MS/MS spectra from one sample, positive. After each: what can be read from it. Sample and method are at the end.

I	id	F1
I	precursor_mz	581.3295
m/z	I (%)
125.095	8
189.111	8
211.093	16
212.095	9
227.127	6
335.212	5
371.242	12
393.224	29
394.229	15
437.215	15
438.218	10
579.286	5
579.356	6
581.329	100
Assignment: Ion formula probably C29H50NaO10+. This scan alone may not settle the call. RT = 6.3 min

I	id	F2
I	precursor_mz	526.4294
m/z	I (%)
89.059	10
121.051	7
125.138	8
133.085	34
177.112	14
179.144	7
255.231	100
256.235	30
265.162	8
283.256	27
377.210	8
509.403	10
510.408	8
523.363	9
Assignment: Ion formula probably C27H60NO8+. This scan alone may not settle the call. RT = 6.7 min.
Peak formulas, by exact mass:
179.144: C12H19O+
255.231: C16H31O2+
509.403: C27H57O8+ (loss of NH3)

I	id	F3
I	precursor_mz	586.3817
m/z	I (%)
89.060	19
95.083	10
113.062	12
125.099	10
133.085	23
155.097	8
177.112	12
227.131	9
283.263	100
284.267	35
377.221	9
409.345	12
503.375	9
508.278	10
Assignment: Ion formula probably C27H56NO12+. This spectrum alone may not be enough to confirm it. RT = 6.8 min.
Peak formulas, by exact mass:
89.060: C4H9O2+
177.112: C8H17O4+

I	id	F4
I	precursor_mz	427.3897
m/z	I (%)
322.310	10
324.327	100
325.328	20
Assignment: [M+H]+ of C25H50N2O3; a weak lead is carboxymethyl-dimethyl-[3-(octadecanoylamino)propyl]azanium, CCCCCCCCCCCCCCCCCC(=O)NCCC[N+](C)(C)CC(=O)[O-] or something close to it. RT = 6.8 min.
Candidates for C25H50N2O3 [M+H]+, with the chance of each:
carboxymethyl-dimethyl-[3-(octadecanoylamino)propyl]azanium, CCCCCCCCCCCCCCCCCC(=O)NCCC[N+](C)(C)CC(=O)[O-]: 0.68
CC(C)CCCCCCCCCCCCCCC(=O)NCCC[N+](C)(C)CC(=O)[O-]: 0.06
not listed: 0.26
Peak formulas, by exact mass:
322.310: C21H40NO+
324.327: C21H42NO+

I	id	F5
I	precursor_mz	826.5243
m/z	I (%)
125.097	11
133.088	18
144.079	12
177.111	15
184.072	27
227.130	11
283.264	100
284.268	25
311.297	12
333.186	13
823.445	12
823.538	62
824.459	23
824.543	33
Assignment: Fragments with one fitting formula: 125.097 C8H13O+. RT = 6.8 min

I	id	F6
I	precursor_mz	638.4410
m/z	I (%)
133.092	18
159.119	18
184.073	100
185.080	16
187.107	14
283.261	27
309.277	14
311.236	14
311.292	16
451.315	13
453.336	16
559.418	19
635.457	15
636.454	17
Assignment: Ion formula probably C32H65NO9P+. This scan alone may not settle the call. RT = 6.9 min

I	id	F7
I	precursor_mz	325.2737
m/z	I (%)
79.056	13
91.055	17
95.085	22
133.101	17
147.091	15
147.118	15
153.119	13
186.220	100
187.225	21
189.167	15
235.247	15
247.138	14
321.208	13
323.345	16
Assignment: Ion formula probably C20H37O3+. RT = 6.9 min

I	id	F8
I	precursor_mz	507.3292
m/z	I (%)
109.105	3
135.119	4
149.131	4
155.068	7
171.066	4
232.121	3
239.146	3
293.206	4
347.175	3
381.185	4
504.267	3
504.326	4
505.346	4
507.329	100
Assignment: Ion formula probably C27H48NaO7+. This ion alone may not settle the call. RT = 6.4 min

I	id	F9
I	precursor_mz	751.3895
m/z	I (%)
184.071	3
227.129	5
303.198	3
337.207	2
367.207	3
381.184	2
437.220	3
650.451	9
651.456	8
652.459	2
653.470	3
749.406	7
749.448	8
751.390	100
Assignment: Unassigned. RT = 6.2 min

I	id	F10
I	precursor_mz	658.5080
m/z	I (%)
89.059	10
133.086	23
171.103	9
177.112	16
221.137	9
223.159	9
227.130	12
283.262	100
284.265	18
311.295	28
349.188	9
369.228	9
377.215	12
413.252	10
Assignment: Ion C33H72NO11+, likely [M+NH4]+ of C33H68O11; structure open. This scan alone may not settle the call. RT = 6.9 min.
Candidates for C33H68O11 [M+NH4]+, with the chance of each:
C13-Alcohol-10-ethoxylate, CCCCCCCCCCCCCOCCOCCOCCOCCOCCOCCOCCOCCOCCOCCO: 0.39
CC(C)CCCCCCCCCCOCCOCCOCCOCCOCCOCCOCCOCCOCCOCCO: 0.05
not listed: 0.56
Peak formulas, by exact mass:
89.059: C4H9O2+
133.086: C6H13O3+
177.112: C8H17O4+
221.137: C10H21O5+
227.130: C15H17NO+•

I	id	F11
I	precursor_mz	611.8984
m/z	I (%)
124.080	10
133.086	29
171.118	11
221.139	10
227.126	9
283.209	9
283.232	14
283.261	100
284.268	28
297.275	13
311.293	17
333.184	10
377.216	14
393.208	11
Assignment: Not annotated. RT = 6.9 min

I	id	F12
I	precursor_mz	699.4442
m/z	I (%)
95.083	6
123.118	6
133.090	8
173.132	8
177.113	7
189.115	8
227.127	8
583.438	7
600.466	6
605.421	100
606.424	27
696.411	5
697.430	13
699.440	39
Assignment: Fragments with one fitting formula: 173.132 C13H17+, 123.118 C9H15+. RT = 6.0 min

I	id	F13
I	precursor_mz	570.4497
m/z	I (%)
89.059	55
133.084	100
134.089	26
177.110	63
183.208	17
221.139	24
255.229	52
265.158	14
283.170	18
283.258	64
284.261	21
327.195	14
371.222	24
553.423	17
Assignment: Neutral losses: NH3 to 553.423. Fragments with one fitting formula: 89.059 C4H9O2+. RT = 6.7 min

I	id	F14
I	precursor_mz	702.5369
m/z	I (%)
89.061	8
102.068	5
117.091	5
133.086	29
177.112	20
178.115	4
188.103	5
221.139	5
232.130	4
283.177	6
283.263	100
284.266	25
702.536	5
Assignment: [M+NH4]+ of C35H72O12; a weak lead is CCCCCCCCCCCCCOCCOCCOCCOCCOCCOCCOCCOCCOCCOCCOCCO or something close to it. RT = 6.6 min.
Candidates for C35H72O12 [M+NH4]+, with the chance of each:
CCCCCCCCCCCCCOCCOCCOCCOCCOCCOCCOCCOCCOCCOCCOCCO: 0.39
CC(C)CCCCCCCCCCOCCOCCOCCOCCOCCOCCOCCOCCOCCOCCOCCO: 0.07
not listed: 0.54
Peak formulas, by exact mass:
89.061: C4H9O2+
117.091: C6H13O2+
133.086: C6H13O3+
177.112: C8H17O4+
221.139: C10H21O5+
283.177: C12H27O7+
702.536: C35H76NO12+ precursor

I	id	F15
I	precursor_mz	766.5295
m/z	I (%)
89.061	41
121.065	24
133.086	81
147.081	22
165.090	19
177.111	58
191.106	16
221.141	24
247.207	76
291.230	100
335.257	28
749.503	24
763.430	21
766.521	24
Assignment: Ion formula probably C39H76NO13+. RT = 6.3 min.
Peak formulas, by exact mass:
89.061: C4H9O2+
121.065: C8H9O+
133.086: C6H13O3+
147.081: C10H11O+
165.090: C10H13O2+
177.111: C8H17O4+
191.106: C12H15O2+
221.141: C13H19NO2+•
247.207: C17H27O+
291.230: C19H31O2+
335.257: C21H35O3+
749.503: C39H73O13+ (loss of NH3)

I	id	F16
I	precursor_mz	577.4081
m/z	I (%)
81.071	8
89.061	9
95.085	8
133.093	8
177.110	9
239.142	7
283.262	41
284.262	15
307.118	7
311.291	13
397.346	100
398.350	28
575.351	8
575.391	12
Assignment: Ion formula probably C34H57O7+. RT = 6.9 min.
Candidates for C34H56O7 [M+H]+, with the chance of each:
CC(C)C(C)CCC(C)C1CCC2C3CC=C4CC(OC5OC(CO)C(O)C(O)C5O)CCC4(C)C3C(=O)CC12C: 0.07
CC1CCC2(CC3CC4C5CCC6CC(OC7OC(CO)C(O)C(O)C7O)CCC6(C)C5CCC4(C)C3C2C)OC1: 0.06
not listed: 0.87
Peak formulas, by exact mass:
95.085: C7H11+
239.142: C17H19O+
307.118: C16H19O6+
397.346: C28H45O+

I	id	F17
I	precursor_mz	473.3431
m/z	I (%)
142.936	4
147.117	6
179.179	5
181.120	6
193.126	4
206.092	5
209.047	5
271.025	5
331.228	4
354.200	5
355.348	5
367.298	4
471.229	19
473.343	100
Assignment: Ion formula probably C24H50NaO7+. This ion alone may not settle the call. RT = 6.6 min

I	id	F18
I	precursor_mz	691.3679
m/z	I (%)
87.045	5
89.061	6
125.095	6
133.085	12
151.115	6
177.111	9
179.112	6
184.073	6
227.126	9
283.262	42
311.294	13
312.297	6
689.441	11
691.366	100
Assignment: Ion formula probably C35H56NaO12+. This scan alone may not settle the call. RT = 6.9 min.
Peak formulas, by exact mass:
87.045: C4H7O2+
184.073: C9H12O4+•
227.126: C10H20NaO4+
691.366: C35H56NaO12+ precursor

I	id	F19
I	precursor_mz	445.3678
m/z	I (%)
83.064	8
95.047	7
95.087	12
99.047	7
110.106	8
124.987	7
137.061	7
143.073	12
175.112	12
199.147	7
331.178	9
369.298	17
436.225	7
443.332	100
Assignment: Ion formula probably C29H49O3+. Some main peaks are unassigned, so the spectrum may be mixed. RT = 6.5 min

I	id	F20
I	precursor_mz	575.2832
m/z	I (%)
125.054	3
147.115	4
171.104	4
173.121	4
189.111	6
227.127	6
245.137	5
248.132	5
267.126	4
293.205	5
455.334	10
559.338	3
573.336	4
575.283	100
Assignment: Ion formula probably C29H44NaO10+. This scan alone may not settle the call. RT = 6.1 min

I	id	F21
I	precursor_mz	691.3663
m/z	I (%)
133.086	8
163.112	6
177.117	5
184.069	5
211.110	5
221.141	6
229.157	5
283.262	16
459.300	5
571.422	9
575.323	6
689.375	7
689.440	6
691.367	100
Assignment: Fragments with one fitting formula: 133.086 C6H13O3+. RT = 6.5 min

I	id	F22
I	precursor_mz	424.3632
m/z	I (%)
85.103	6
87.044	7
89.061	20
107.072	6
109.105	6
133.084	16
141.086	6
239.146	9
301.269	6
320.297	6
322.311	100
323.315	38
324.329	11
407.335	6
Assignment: Ion formula probably C22H50NO6+. This scan alone may not settle the call. RT = 6.6 min.
Peak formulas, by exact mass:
87.044: C4H7O2+
320.297: C21H38NO+
322.311: C21H40NO+
407.335: C22H47O6+ (loss of NH3)

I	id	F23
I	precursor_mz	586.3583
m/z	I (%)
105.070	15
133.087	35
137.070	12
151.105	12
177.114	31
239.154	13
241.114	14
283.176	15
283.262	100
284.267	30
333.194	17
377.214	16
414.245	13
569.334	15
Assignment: Ion formula probably C30H52NO10+. RT = 6.8 min.
Peak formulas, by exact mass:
105.070: C8H9+
133.087: C6H13O3+
177.114: C11H15NO+•
283.176: C12H27O7+
333.194: C19H27NO4+•
569.334: C30H49O10+ (loss of NH3)

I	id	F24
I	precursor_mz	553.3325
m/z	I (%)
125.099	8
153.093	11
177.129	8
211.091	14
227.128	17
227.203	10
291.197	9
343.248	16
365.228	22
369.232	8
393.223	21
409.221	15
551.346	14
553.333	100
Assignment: Ion formula probably C28H50NaO9+. This ion alone may not settle the call. RT = 6.2 min

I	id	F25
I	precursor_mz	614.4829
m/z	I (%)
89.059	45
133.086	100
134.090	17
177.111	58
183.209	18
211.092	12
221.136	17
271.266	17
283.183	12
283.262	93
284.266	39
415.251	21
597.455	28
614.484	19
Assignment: Ion C31H68NO10+, likely [M+NH4]+ of C31H64O10; structure open. This scan alone may not settle the call. RT = 6.8 min.
Candidates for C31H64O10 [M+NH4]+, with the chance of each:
CCCCCCCCCCCCCOCCOCCOCCOCCOCCOCCOCCOCCOCCO: 0.35
CCCCCCCOCCOCCOCCOCCOCCOCCOCCOCCOCCOCCCCCC: 0.03
not listed: 0.62
Peak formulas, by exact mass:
89.059: C4H9O2+
133.086: C6H13O3+
597.455: C31H65O10+ (loss of NH3)
614.484: C31H68NO10+ precursor

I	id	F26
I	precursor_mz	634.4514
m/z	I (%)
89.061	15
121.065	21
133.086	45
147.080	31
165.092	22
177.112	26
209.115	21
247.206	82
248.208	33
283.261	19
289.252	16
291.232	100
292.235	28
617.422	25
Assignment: Tentatively Nonoxynol-9, CCCCCCCCCc1ccc(OCCOCCOCCOCCOCCOCCOCCOCCOCCO)cc1 (C33H60O10, [M+NH4]+). RT = 6.4 min.
Candidates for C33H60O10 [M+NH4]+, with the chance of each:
Nonoxynol-9, CCCCCCCCCc1ccc(OCCOCCOCCOCCOCCOCCOCCOCCOCCO)cc1: 0.52
CCC(C)CCC(CC)c1ccc(OCCOCCOCCOCCOCCOCCOCCOCCOCCO)cc1: 0.07
CCC(C)CC(C)(CC)c1ccc(OCCOCCOCCOCCOCCOCCOCCOCCOCCO)cc1: 0.06
CCCCCCC(C)(C)c1ccc(OCCOCCOCCOCCOCCOCCOCCOCCOCCO)cc1: 0.05
not listed: 0.30
Peak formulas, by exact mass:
89.061: C4H9O2+
121.065: C8H9O+
133.086: C6H13O3+
147.080: C10H11O+
165.092: C10H13O2+
177.112: C8H17O4+
247.206: C17H27O+
289.252: C20H33O+
291.232: C19H31O2+

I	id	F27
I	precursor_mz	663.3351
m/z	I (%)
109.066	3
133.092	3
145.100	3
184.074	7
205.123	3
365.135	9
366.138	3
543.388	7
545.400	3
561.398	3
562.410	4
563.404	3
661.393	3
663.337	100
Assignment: Fragments with one fitting formula: 109.066 C7H9O+. RT = 6.0 min

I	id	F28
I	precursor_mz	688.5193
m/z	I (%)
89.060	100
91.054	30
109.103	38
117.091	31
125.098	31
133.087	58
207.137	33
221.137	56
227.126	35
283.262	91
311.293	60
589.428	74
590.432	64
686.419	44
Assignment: Ion formula probably C34H74NO12+. RT = 6.5 min

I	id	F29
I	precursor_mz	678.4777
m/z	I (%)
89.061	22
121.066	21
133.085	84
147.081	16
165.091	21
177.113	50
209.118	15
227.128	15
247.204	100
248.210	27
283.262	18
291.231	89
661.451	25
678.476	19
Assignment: Ion C35H68NO11+, likely [M+NH4]+ of C35H64O11; structure open. RT = 6.3 min.
Candidates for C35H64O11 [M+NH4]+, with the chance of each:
CCCCCCCCCc1ccc(OCCOCCOCCOCCOCCOCCOCCOCCOCCOCCO)cc1: 0.27
CCCCCCC(C)(C)c1ccc(OCCOCCOCCOCCOCCOCCOCCOCCOCCOCCO)cc1: 0.16
CC(C)CC(C)CC(C)c1ccc(OCCOCCOCCOCCOCCOCCOCCOCCOCCOCCO)cc1: 0.04
not listed: 0.53
Peak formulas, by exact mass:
89.061: C4H9O2+
133.085: C6H13O3+
147.081: C10H11O+
165.091: C10H13O2+
209.118: C12H17O3+
227.128: C12H19O4+
291.231: C19H31O2+
661.451: C35H65O11+ (loss of NH3)
678.476: C35H68NO11+ precursor

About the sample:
Source: Homo sapiens
MS platform: maXis
Study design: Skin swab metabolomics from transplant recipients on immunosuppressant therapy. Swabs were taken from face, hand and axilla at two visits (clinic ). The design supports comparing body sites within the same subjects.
Sample: treatment: immunosuppressant therapy after organ transplant; side: Left; method: reverse phase C18, ESI positive, maXis Impact HD; clinical group: transplant recipients, chronic illness; material: hand skin swab; extract: methanol 100%; time: lab visit
Dataset: ImmunosuppressantStudy Skin mzXML PUBLIC
MassIVE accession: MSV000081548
